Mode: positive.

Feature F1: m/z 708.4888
	(71.0856, 4) C5H11+
	(87.0443, 2) C4H7O2+
	(89.0598, 18) C4H9O2+
	(90.0635, 1)
	(95.0492, 1) C6H7O+
	(121.0649, 3) C8H9O+
	(131.0702, 1) C6H11O3+
	(133.0861, 9) C6H13O3+
	(135.0805, 1) C9H11O+
	(147.0809, 2) C10H11O+
	(149.0965, 1) C10H13O+
	(163.1118, 1) C11H15O+
	(165.0913, 1) C10H13O2+
	(177.1120, 1) C8H17O4+
	(177.1286, 1)
	(233.1903, 9) C16H25O+
	(234.1938, 1)
	(277.2166, 4) C18H29O2+
	(278.2209, 1)
	(691.4632, 9) C36H67O12+
	(692.4657, 3)
	(693.4691, 1)
	(708.4894, 100) C36H70NO12+ (precursor)
Identity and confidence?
Tentatively Octoxynol-11, CC(C)(C)CC(C)(C)c1ccc(OCCOCCOCCOCCOCCOCCOCCOCCOCCOCCOCCO)cc1 (C36H66O12, [M+NH4]+). Retention time: 11.5 min.
Candidates for C36H66O12 [M+NH4]+, with the chance of each: 50% Octoxynol-11, CC(C)(C)CC(C)(C)c1ccc(OCCOCCOCCOCCOCCOCCOCCOCCOCCOCCOCCO)cc1; 11% CCCCCCCCc1ccc(OCCOCCOCCOCCOCCOCCOCCOCCOCCOCCOCCO)cc1; 39% other

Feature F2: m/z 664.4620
	(71.0857, 3) C5H11+
	(87.0442, 2) C4H7O2+
	(89.0598, 15) C4H9O2+
	(90.0635, 1)
	(95.0493, 1)
	(121.0649, 3) C8H9O+
	(131.0702, 1)
	(133.0862, 6) C6H13O3+
	(135.0802, 1) C9H11O+
	(147.0809, 2) C10H11O+
	(149.0963, 1)
	(163.1120, 1) C11H15O+
	(165.0913, 1) C10H13O2+
	(177.1124, 1) C8H17O4+
	(233.1903, 7) C16H25O+
	(234.1933, 1)
	(277.2164, 3) C18H29O2+
	(321.2421, 1)
	(647.4366, 16) C34H63O11+
	(648.4399, 5)
	(649.4437, 1)
	(664.4631, 100) C34H66NO11+ (precursor)
Annotation?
Tentatively Oxtoxynol-10, CC(C)(C)CC(C)(C)c1ccc(OCCOCCOCCOCCOCCOCCOCCOCCOCCOCCO)cc1 (C34H62O11, [M+NH4]+). Likely class: Benzene and substituted derivatives. Retention time: 11.5 min.
Candidates for C34H62O11 [M+NH4]+, with the chance of each: 58% Oxtoxynol-10, CC(C)(C)CC(C)(C)c1ccc(OCCOCCOCCOCCOCCOCCOCCOCCOCCOCCO)cc1; 10% CCCCCCCCc1ccc(OCCOCCOCCOCCOCCOCCOCCOCCOCCOCCO)cc1; 4% CCCCCC(C)(C)c1ccc(OCCOCCOCCOCCOCCOCCOCCOCCOCCOCCO)cc1; 28% other

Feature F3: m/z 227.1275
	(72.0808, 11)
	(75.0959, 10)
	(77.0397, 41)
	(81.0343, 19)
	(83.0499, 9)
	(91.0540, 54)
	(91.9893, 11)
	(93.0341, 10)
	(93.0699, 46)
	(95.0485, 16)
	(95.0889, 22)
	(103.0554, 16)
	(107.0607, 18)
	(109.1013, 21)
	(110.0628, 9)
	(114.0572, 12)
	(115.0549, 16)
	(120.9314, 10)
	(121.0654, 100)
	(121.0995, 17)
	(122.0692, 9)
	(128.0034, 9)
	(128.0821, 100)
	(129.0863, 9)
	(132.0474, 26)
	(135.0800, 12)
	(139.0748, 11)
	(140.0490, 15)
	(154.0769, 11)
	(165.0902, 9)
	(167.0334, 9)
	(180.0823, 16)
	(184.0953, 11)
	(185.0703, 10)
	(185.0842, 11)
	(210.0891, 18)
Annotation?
C12H19O4+; most likely C12H18O4 as [M+H]+. No structure assigned. Retention time: 11.5 min.

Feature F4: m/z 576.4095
	(71.0856, 6) C5H11+
	(87.0446, 2)
	(89.0600, 25) C4H9O2+
	(91.0546, 2)
	(93.0703, 2)
	(95.0497, 3) C6H7O+
	(107.0857, 1)
	(121.0650, 9) C8H9O+
	(131.0705, 1)
	(133.0863, 12) C6H13O3+
	(134.0895, 1)
	(135.0809, 2)
	(135.1175, 1)
	(147.0809, 3) C10H11O+
	(149.0969, 1)
	(150.0679, 1)
	(163.1122, 3)
	(165.0910, 2)
	(177.1125, 7) C8H17O4+
	(209.1185, 1)
	(221.1381, 2)
	(233.1907, 10) C16H25O+
	(234.1947, 1)
	(249.1127, 1)
	(253.1436, 1)
	(259.2058, 1)
	(265.1656, 2)
	(277.2168, 7) C18H29O2+
	(278.2214, 1)
	(321.2434, 3)
	(447.2594, 7) C22H39O9+
	(448.2630, 1)
	(559.3846, 72) C30H55O9+
	(560.3881, 18)
	(561.3912, 2)
	(576.4110, 100) C30H58NO9+ (precursor)
Annotation?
Likely Anapoe-X-114, CC(C)(C)CC(C)(C)c1ccc(OCCOCCOCCOCCOCCOCCOCCOCCO)cc1 (C30H54O9, [M+NH4]+). Likely class: Benzene and substituted derivatives. Retention time: 11.5 min.
Candidates for C30H54O9 [M+NH4]+, with the chance of each: 74% Anapoe-X-114, CC(C)(C)CC(C)(C)c1ccc(OCCOCCOCCOCCOCCOCCOCCOCCO)cc1; 4% CCCCCCCCc1ccc(OCCOCCOCCOCCOCCOCCOCCOCCO)cc1; 22% other

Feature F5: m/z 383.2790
	(71.0858, 39) C5H11+
	(77.0393, 9) C6H5+ phenyl
	(89.0601, 95)
	(91.0546, 20) C7H7+
	(93.0695, 15) C7H9+
	(95.0499, 26) C6H7O+
	(103.0544, 13) C8H7+
	(105.0699, 5) C8H9+
	(107.0499, 4) C7H7O+
	(107.0857, 5) C8H11+
	(113.1332, 6) C8H17+
	(115.0549, 4) C9H7+
	(117.0702, 7) C9H9+
	(118.0742, 5)
	(121.0652, 100) C8H9O+
	(122.0692, 13)
	(133.0860, 58)
	(147.0807, 6) C10H11O+
	(150.0677, 12) C9H10O2+•
	(164.0828, 4)
	(165.0917, 73) C10H13O2+
	(177.1134, 15)
	(183.1023, 5) C10H15O3+
	(184.1064, 4)
	(203.1079, 11) C13H15O2+
	(209.1177, 14) C12H17O3+
	(210.1187, 5)
	(221.0833, 4)
	(227.1306, 4)
	(233.1913, 8) C16H25O+
	(234.1974, 4)
	(245.1160, 4)
	(246.1204, 4)
	(271.1544, 71) C14H23O5+
	(272.1580, 10)
	(277.2186, 13)
Identity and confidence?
Likely Triton X-45(n=4), CC(C)(C)CC(C)(C)c1ccc(OCCOCCOCCOCCO)cc1 (C22H38O5, [M+H]+). Likely class: Benzene and substituted derivatives. Retention time: 11.6 min.
Candidates for C22H38O5 [M+H]+, with the chance of each: 74% Triton X-45(n=4), CC(C)(C)CC(C)(C)c1ccc(OCCOCCOCCOCCO)cc1; 26% other

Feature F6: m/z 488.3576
	(71.0856, 9) C5H11+
	(87.0445, 2)
	(89.0600, 32)
	(91.0545, 4)
	(93.0700, 5) C7H9+
	(107.0859, 1)
	(113.1327, 2)
	(119.0857, 2)
	(121.0650, 22) C8H9O+
	(122.0687, 1)
	(133.0861, 29)
	(135.0809, 4) C9H11O+
	(135.1172, 1)
	(147.0808, 5) C10H11O+
	(149.0961, 2)
	(150.0682, 3)
	(163.1125, 2)
	(164.0836, 1)
	(165.0912, 10) C10H13O2+
	(177.1124, 16)
	(209.1175, 5) C12H17O3+
	(221.1386, 3)
	(233.1902, 9) C16H25O+
	(253.1435, 3)
	(259.2063, 2)
	(271.1538, 4) C14H23O5+
	(277.2165, 23)
	(278.2195, 3)
	(315.1809, 3)
	(321.2430, 5)
	(359.2067, 78) C18H31O7+
	(360.2105, 10)
	(471.3318, 100) C26H47O7+
	(472.3351, 21)
	(473.3398, 2)
	(488.3584, 17) C26H50NO7+ (precursor)
Best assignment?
Likely CC(C)(C)CC(C)(C)c1ccc(OCCOCCOCCOCCOCCOCCO)cc1 (C26H46O7, [M+NH4]+). Likely class: Benzene and substituted derivatives. Retention time: 11.6 min.
Candidates for C26H46O7 [M+NH4]+, with the chance of each: 76% CC(C)(C)CC(C)(C)c1ccc(OCCOCCOCCOCCOCCOCCO)cc1; 24% other

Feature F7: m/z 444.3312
	(71.0857, 7) C5H11+
	(89.0599, 20)
	(91.0547, 4) C7H7+
	(93.0699, 4)
	(103.0540, 1)
	(107.0858, 1)
	(113.1326, 2)
	(119.0497, 1)
	(119.0856, 2)
	(121.0650, 20) C8H9O+
	(122.0684, 1)
	(133.0862, 23)
	(134.0902, 1)
	(135.0810, 2)
	(135.1171, 1)
	(147.0809, 2)
	(149.0966, 1)
	(150.0678, 2)
	(163.1124, 1)
	(164.0835, 1)
	(165.0913, 12) C10H13O2+
	(177.1125, 6)
	(209.1176, 6) C12H17O3+
	(227.1281, 4)
	(233.1904, 5) C16H25O+
	(253.1438, 1)
	(271.1544, 3)
	(277.2166, 11)
	(278.2206, 1)
	(315.1803, 100) C16H27O6+
	(316.1842, 11)
	(317.1871, 1)
	(321.2432, 2)
	(427.3055, 35) C24H43O6+
	(428.3088, 7)
	(444.3317, 1) C24H46NO6+ (precursor)
What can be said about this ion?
Likely CC(C)(C)CC(C)(C)c1ccc(OCCOCCOCCOCCOCCO)cc1 (C24H42O6, [M+NH4]+). Likely class: Benzene and substituted derivatives. Retention time: 11.6 min.
Candidates for C24H42O6 [M+NH4]+, with the chance of each: 75% CC(C)(C)CC(C)(C)c1ccc(OCCOCCOCCOCCOCCO)cc1; 25% other

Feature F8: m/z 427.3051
	(65.0391, 3)
	(67.0544, 21) C5H7+
	(71.0855, 9) C5H11+
	(89.0600, 25)
	(91.0544, 6) C7H7+
	(93.0703, 5) C7H9+
	(95.0493, 100) C6H7O+
	(96.0528, 7)
	(107.0493, 3)
	(119.0852, 3)
	(121.0648, 18) C8H9O+
	(122.0607, 3)
	(133.0863, 24)
	(135.0810, 3)
	(147.0811, 3)
	(149.0957, 4) C10H13O+
	(161.0605, 5) C10H9O2+
	(165.0909, 17) C10H13O2+
	(177.0914, 6) C11H13O2+
	(177.1126, 6)
	(178.1232, 12)
	(179.0707, 3)
	(181.0497, 8) C9H9O4+
	(203.1067, 4)
	(209.1172, 8) C12H17O3+
	(231.1011, 3)
	(233.1912, 6) C16H25O+
	(247.1689, 8)
	(249.1125, 67)
	(250.1157, 8)
	(271.1668, 3)
	(277.2166, 9) C18H29O2+
	(289.1802, 13)
	(299.1643, 5)
	(315.1803, 18) C16H27O6+
	(316.1847, 3)
Identity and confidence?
Tentatively CC(C)(C)CC(C)(C)c1ccc(OCCOCCOCCOCCOCCO)cc1 or a related isomer (C24H42O6, [M+H]+). Retention time: 11.6 min.
Candidates for C24H42O6 [M+H]+, with the chance of each: 26% CC(C)(C)CC(C)(C)c1ccc(OCCOCCOCCOCCOCCO)cc1; 6% CCCCCC(C)(C)c1ccc(OCCOCCOCCOCCOCCO)cc1; 68% other

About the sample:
Source: Penicillium chrysogenum
Mass spectrometer: impact II
Study design: A set of extracts from Amazonian fungal strains (endophytes, soil and sediment fungi) analyzed by LC-MS on an Impact II instrument. Runs are different species, with no treatment groups.
Preparation in this study: Fungal extracts analyzed on a Bruker Impact II QTOF mass spectrometer.
This injection: material: fungal extract
Study: Set of Amazonian fungal strains part 3
